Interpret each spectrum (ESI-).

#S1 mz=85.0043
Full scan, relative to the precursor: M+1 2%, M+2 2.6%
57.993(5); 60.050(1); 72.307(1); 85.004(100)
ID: C2HN2O2-; most likely C2H2N2O2 as [M-H]-. No structure assigned. Confidence 0.93. Observed at 0.4 min. Collision energy 37.
Peaks: 57.993 = CNO2- (loss of HCN); 85.004 = C2HN2O2- precursor

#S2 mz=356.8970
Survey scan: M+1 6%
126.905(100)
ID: Likely inorganic or metal-containing ion. Confidence 0.65. Observed at 0.2 min. Collision energy 37.

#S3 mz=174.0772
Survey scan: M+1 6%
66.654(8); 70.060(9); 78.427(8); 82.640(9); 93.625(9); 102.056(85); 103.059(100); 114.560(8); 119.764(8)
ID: C7H12NO4-; most likely C7H13NO4 as [M-H]-. No structure assigned. Some main peaks are unassigned, so the spectrum may be mixed. Observed at 0.3 min. Collision energy 37.

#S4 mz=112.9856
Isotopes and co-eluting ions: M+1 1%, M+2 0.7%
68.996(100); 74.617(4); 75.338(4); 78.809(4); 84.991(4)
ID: Tentatively Trifluoroacetic acid, O=C(O)C(F)(F)F or a related isomer (C2HF3O2, [M-H]-). Confidence 0.52. Observed at 0.5 min. Collision energy 37.
Candidates for C2HF3O2 [M-H]-, with the chance of each: 48% Trifluoroacetic acid, O=C(O)C(F)(F)F; 52% not listed
Peaks: 68.996 = CF3- (loss of CO2)

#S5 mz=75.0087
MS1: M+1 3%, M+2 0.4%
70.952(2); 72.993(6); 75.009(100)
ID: Composition C2H3O3-; not identified further. May be an in-source fragment. Observed at 0.5 min. Collision energy 37.

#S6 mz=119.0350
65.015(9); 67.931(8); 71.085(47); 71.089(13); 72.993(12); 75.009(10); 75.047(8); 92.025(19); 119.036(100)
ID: C4H7O4-; most likely C4H8O4 as [M-H]-. No structure assigned. The spectrum may be mixed. Observed at 0.4 min. Collision energy 37.

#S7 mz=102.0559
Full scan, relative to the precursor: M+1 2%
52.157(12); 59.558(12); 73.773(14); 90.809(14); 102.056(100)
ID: Composition C4H8NO2-; not identified further. May be an in-source fragment. Observed at 0.0 min. Collision energy 37.

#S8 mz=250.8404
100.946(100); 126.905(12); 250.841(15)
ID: Likely inorganic or metal-containing ion. Confidence 0.65. Observed at 0.2 min. Collision energy 37.

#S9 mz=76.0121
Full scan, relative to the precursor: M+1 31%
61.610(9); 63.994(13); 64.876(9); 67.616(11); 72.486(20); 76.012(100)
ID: Composition C2H3O3-; not identified further. The selected precursor is its M+1 isotope peak. Observed at 0.4 min. Collision energy 37.

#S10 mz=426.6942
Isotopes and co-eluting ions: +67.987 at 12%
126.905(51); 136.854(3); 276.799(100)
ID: Likely inorganic or metal-containing ion. Confidence 0.65. Observed at 0.4 min. Collision energy 37.

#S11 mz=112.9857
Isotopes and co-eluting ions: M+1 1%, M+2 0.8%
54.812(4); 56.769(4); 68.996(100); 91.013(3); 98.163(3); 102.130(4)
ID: C2F3O2-; most likely C2HF3O2 as [M-H]-. No structure assigned. Confidence 0.81. Observed at 0.1 min. Collision energy 37.
Candidates for C2HF3O2 [M-H]-, with the chance of each: 48% Trifluoroacetic acid, O=C(O)C(F)(F)F; 7% 2,2-difluoro-2-hydroxyacetyl fluoride, O=C(F)C(O)(F)F; 3% 3,3,4-trifluorodioxetane, FC1OOC1(F)F; 42% not listed
Peaks: 68.996 = CF3- (loss of CO2)

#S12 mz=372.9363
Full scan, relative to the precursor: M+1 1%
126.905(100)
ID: Likely inorganic or metal-containing ion. Confidence 0.65. Observed at 0.6 min. Collision energy 37.

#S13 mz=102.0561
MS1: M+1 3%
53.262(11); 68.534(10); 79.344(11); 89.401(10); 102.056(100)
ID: Composition C4H8NO2-; not identified further. May be an in-source fragment. Observed at 0.5 min. Collision energy 37.

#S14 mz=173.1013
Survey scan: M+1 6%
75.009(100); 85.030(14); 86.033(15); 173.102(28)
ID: C8H14NO3-; most likely C8H15NO3 as [M-H]-. No structure assigned. The selected precursor is its M+1 isotope peak. Confidence 0.92. Observed at 0.4 min. Collision energy 37.

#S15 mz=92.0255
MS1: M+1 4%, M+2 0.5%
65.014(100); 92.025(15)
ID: C4H2N3-; most likely C4H3N3 as [M-H]-. No structure assigned. Confidence 0.99. Observed at 0.5 min. Collision energy 37.
Candidates for C4H3N3 [M-H]-, with the chance of each: 29% 2-(aminomethylidene)propanedinitrile, N#CC(C#N)=CN; 5% 2-aminobut-2-enedinitrile, N#CC=C(N)C#N; 4% 1H-pyrazole-4-carbonitrile, N#Cc1cn[nH]c1; 62% not listed
Peaks: 65.014 = C3HN2- (loss of HCN); 92.025 = C4H2N3- precursor

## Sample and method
Sample origin: Mus musculus
Instrument: Thermo Q Exactive Plus Orbitrap
Preparation in this study: Hepatocytes extracted on dry ice with 80:20 methanol:water, dried, reconstituted in acetonitrile:methanol:water; mixed mode HILICpak VT50 2D column, Q Exactive Plus, negative ESI, full MS 65-975 m/z.
Sample metadata: material: primary hepatocytes; genotype: GLS2 knockout; time: 60 min after glutamine; treatment: 5 mM glutamine resupply after glutamine-free medium; chromatography: Other; HILICpak VT50 2D column (150 mm x 2.0 mm, 5 µm particle size, Shodex, Japan)
Data set: GLS2KO vs WT mouse hepatocytes
